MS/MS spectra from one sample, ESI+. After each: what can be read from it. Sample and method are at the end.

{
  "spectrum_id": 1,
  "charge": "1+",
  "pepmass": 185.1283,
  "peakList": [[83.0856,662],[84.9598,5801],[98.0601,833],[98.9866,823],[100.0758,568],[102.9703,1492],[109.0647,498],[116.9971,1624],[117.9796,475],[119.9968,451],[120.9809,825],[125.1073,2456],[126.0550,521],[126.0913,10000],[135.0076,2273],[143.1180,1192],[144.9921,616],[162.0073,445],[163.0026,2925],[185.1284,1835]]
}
C9H17N2O2+; most likely C9H16N2O2 as [M+H]+. No structure assigned. It comes off at 311 s.

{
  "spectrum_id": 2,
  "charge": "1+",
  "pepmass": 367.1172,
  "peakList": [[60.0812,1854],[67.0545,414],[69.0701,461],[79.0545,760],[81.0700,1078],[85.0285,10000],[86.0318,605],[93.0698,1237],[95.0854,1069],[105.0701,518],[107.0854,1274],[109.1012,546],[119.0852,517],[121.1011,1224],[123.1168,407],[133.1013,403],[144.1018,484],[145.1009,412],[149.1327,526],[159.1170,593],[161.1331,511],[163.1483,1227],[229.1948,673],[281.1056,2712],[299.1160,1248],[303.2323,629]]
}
Fragments with one fitting formula: 163.1483 C12H19+, 161.1331 C12H17+, 159.1170 C12H15+, 149.1327 C11H17+, 121.1011 C9H13+, 119.0852 C9H11+, 109.1012 C8H13+, 107.0854 C8H11+, 105.0701 C8H9+, 95.0854 C7H11+, 93.0698 C7H9+, 85.0285 C4H5O2+, 81.0700 C6H9+, 79.0545 C6H7+, 60.0812 C3H10N+. Formula candidates: C13H23N2O8S+ (score 0.29, explains 89%). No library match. It comes off at 312 s.

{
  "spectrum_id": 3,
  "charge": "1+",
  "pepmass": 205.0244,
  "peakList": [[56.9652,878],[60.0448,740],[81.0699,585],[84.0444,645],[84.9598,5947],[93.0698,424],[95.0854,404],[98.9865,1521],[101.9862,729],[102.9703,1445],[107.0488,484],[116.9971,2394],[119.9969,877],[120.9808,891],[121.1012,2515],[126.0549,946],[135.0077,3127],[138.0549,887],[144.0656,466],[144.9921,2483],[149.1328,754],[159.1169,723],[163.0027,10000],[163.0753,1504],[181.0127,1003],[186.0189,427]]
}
Likely calcium adduct ion: CaC3H9N4O4+. (p = 0.82). It comes off at 314 s.

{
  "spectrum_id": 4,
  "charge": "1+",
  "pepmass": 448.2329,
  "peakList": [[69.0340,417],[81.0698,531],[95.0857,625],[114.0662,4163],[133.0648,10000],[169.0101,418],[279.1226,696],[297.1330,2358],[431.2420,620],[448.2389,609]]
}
Tentative composition C24H34NO7+. (p = 0.59). It comes off at 315 s.
Peaks:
297.1330 = C15H21O6+ (C9H13NO lost)
279.1226 = C15H19O5+ (C9H15NO2 lost)
133.0648 = C9H9O+
95.0857 = C7H11+
81.0698 = C6H9+
69.0340 = C4H5O+

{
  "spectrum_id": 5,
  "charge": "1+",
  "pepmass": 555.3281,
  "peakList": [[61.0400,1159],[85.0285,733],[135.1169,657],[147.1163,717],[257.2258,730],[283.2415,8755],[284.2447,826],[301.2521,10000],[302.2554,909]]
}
C28H47N2O9+; most likely C28H43NO9 as [M+NH4]+. No structure assigned. (p = 0.72). It comes off at 316 s.
Candidates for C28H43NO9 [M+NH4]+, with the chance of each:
CC(=O)C1CCC2C3CCC4CC(OC(=O)NC5OC(C(=O)O)C(O)C(O)C5O)CCC4(C)C3CCC12C (in silico), p=0.13
none of these, p=0.87
Peaks:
301.2521 = C21H33O+
283.2415 = C21H31+
257.2258 = C19H29+
147.1163 = C11H15+
135.1169 = C10H15+
85.0285 = C4H5O2+

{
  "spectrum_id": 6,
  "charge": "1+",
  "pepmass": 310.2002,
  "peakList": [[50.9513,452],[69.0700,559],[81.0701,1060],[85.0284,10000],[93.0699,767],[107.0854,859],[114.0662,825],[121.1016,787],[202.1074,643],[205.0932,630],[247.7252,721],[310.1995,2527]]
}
Tentative composition C17H28NO4+. Class: Fatty Acyls. (p = 0.87). It comes off at 316 s.
Peaks:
310.1995 = C17H28NO4+ (precursor)
202.1074 = C9H16NO4+ (C8H12 lost)
121.1016 = C9H13+ (C8H15NO4 lost)
107.0854 = C8H11+
93.0699 = C7H9+
85.0284 = C4H5O2+
81.0701 = C6H9+
69.0700 = C5H9+

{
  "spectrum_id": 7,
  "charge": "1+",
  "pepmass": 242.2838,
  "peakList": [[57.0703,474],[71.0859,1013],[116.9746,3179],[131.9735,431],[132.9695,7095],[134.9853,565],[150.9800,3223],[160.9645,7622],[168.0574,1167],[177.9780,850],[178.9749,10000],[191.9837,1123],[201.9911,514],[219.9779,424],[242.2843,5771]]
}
Ion formula C16H36N+; adduct and structure open. Some main peaks are unassigned, so the spectrum may be mixed. It comes off at 317 s.

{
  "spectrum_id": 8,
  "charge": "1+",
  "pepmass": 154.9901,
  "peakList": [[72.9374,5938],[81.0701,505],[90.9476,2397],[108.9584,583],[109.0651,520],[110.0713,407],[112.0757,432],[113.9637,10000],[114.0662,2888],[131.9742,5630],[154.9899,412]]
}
Reads as inorganic or metal-containing ion. (p = 0.80). It comes off at 317 s.

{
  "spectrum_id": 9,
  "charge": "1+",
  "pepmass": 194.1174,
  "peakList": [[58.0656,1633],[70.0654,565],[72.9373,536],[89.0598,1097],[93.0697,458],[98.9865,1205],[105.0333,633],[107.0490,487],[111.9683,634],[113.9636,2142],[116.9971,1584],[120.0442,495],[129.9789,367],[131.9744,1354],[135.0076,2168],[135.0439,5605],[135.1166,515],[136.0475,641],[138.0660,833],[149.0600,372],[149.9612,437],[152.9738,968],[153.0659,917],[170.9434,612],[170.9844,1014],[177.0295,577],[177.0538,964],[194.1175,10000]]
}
C11H16NO2+; most likely C11H15NO2 as [M+H]+. No structure assigned. It comes off at 317 s.

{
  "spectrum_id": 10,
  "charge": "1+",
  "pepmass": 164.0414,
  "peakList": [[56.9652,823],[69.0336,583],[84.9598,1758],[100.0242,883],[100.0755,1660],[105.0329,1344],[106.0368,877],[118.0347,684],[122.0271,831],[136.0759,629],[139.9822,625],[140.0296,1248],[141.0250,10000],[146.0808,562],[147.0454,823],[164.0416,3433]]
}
Fragments with one fitting formula: 69.0336 C4H5O+. No formula scored well. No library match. It comes off at 318 s.

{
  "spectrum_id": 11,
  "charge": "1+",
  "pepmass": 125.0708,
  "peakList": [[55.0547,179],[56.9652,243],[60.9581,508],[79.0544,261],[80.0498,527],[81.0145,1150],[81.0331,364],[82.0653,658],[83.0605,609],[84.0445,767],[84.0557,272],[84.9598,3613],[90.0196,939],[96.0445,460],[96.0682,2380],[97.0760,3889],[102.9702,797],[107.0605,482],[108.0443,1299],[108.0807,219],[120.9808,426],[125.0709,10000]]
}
C6H9N2O+; most likely C6H8N2O as [M+H]+. No structure assigned. (p = 0.81). It comes off at 319 s.
Peaks:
125.0709 = C6H9N2O+ (precursor)
108.0443 = C6H6NO+ (NH3 lost)
107.0605 = C6H7N2+ (H2O lost)
97.0760 = C5H9N2+ (CO lost)
96.0445 = C5H6NO+ (CH3N lost)
84.0445 = C4H6NO+ (C2H3N lost)
83.0605 = C4H7N2+ (C2H2O lost)
82.0653 = C5H8N+ (HNCO lost)
81.0331 = C5H5O+ (CH4N2 lost)
80.0498 = C5H6N+ (CH3NO lost)
55.0547 = C4H7+ (C2H2N2O lost)

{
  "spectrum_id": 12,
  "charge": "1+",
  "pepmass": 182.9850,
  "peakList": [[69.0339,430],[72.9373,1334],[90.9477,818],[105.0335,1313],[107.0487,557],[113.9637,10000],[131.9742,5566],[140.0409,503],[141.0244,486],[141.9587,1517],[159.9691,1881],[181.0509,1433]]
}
Reads as inorganic or metal-containing ion. (p = 0.80). It comes off at 319 s.

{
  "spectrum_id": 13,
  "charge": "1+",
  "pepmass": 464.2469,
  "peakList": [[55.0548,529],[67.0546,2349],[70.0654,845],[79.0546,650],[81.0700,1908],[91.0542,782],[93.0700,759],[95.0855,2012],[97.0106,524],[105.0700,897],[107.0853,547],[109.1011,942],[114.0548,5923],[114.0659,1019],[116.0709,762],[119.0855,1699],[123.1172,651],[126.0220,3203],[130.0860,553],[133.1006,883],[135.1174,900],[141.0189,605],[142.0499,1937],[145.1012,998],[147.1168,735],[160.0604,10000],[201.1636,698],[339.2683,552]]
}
Fragments with one fitting formula: 160.0604 C6H10NO4+, 147.1168 C11H15+, 145.1012 C11H13+, 142.0499 C6H8NO3+, 141.0189 C6H5O4+, 135.1174 C10H15+, 133.1006 C10H13+, 123.1172 C9H15+, 119.0855 C9H11+, 116.0709 C5H10NO2+, 114.0659 C4H8N3O+, 114.0548 C5H8NO2+, 109.1011 C8H13+, 107.0853 C8H11+, 105.0700 C8H9+, 95.0855 C7H11+, 93.0700 C7H9+, 91.0542 C7H7+, 81.0700 C6H9+, 79.0546 C6H7+, 70.0654 C4H8N+, 67.0546 C5H7+, 55.0548 C4H7+. Formula candidates: C25H38NO5S+ (score 0.46, explains 96%). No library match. It comes off at 319 s.

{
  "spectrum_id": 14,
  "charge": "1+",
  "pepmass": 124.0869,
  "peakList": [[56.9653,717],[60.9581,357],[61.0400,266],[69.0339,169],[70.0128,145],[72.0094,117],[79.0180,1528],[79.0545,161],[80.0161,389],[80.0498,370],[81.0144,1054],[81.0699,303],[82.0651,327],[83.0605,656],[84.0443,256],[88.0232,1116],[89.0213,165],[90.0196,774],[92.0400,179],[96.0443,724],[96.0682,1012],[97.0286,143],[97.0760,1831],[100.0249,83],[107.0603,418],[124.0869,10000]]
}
Ion formula C6H10N3+; adduct and structure open. It comes off at 320 s.

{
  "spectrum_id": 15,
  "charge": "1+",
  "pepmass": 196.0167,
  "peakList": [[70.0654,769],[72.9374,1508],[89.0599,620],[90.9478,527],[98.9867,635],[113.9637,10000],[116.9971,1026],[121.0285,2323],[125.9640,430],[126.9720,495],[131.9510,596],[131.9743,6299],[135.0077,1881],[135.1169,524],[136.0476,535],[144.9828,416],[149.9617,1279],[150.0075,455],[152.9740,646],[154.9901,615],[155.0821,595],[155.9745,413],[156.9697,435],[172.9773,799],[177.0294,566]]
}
Reads as inorganic or metal-containing ion. (p = 0.80). It comes off at 320 s.

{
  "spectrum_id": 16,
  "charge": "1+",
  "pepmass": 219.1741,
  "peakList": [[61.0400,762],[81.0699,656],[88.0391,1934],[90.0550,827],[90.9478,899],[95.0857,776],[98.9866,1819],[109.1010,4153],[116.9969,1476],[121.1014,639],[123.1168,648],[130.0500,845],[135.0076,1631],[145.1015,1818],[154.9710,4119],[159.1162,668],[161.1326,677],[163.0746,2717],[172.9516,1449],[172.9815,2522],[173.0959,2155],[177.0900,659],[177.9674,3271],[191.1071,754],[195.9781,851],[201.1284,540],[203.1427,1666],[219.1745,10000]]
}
Ion formula C15H23O+; adduct and structure open. Some main peaks are unassigned, so the spectrum may be mixed. It comes off at 321 s.

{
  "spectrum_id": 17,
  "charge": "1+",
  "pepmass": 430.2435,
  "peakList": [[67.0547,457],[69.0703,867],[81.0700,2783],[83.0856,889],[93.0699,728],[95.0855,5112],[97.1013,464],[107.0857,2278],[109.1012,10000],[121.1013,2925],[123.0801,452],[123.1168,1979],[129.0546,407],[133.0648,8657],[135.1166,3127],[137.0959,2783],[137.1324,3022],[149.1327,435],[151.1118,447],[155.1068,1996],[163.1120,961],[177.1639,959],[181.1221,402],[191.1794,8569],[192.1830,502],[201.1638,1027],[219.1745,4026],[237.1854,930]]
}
C21H36NO8+; most likely C21H32O8 as [M+NH4]+. No structure assigned. (p = 0.88). It comes off at 321 s.
Candidates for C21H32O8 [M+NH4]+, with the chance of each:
CC(C)=CCCC(C)=CCCC(C)=CC(=O)OC1OC(C(=O)O)C(O)C(O)C1O (in silico), p=0.16
none of these, p=0.84
Peaks:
237.1854 = C15H25O2+ (C6H11NO6 lost)
219.1745 = C15H23O+
201.1638 = C15H21+
191.1794 = C14H23+
181.1221 = C11H17O2+
177.1639 = C13H21+
163.1120 = C11H15O+
155.1068 = C9H15O2+
151.1118 = C10H15O+
149.1327 = C11H17+
137.1324 = C10H17+
137.0959 = C9H13O+
135.1166 = C10H15+
133.0648 = C9H9O+
129.0546 = C6H9O3+
123.1168 = C9H15+
123.0801 = C8H11O+
121.1013 = C9H13+
109.1012 = C8H13+
107.0857 = C8H11+
97.1013 = C7H13+
95.0855 = C7H11+
93.0699 = C7H9+
83.0856 = C6H11+
81.0700 = C6H9+
69.0703 = C5H9+
67.0547 = C5H7+

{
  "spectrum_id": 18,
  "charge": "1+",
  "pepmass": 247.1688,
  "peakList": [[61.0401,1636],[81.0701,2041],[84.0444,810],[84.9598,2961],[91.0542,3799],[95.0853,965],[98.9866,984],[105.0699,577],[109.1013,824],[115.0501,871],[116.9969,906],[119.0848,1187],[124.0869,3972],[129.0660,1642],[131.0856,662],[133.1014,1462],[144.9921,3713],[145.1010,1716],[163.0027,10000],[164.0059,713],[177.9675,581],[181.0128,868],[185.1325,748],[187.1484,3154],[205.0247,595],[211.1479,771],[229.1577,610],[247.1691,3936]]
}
Ion formula C16H23O2+; adduct and structure open. A better scan would help confirm this. It comes off at 322 s.

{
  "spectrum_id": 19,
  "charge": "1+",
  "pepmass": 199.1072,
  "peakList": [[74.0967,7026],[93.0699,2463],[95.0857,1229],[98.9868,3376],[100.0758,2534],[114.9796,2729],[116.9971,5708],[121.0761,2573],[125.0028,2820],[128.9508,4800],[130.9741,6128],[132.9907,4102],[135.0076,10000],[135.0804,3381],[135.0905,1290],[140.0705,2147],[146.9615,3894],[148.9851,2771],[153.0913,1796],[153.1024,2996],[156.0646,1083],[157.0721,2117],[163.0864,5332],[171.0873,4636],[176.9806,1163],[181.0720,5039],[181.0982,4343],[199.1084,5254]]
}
Tentative composition C9H15N2O3+. A better scan would help confirm this. It comes off at 322 s.

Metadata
Organism or sample type: Homo sapiens
Instrument: Q Exactive
Study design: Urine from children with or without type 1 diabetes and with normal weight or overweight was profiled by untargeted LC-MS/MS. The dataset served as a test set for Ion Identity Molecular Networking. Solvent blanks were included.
Material: urine
Method: C18 RP-UHPLC, positive mode, Q Exactive
Study: IIN - Seed Urine Data
Keywords: Urine, Diabetes, Human
